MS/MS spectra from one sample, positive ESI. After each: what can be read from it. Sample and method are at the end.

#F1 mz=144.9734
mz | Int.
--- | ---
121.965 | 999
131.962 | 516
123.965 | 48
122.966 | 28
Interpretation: Likely inorganic or metal-containing ion. It comes off at 444 s.

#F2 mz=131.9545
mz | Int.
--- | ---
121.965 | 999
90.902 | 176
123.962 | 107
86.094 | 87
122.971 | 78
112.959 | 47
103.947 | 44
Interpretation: Likely inorganic or metal-containing ion. It comes off at 443 s.

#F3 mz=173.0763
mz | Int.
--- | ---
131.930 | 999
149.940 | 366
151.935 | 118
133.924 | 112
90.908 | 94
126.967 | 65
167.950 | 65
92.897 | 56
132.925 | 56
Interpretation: Likely inorganic or metal-containing ion. It comes off at 429 s.

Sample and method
Study organism: Homo sapiens
Mass spectrometer: maXis
Study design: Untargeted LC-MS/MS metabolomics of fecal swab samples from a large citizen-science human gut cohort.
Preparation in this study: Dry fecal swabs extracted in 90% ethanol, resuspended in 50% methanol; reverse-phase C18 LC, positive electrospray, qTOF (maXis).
Data set: AmericanGut3K dataset
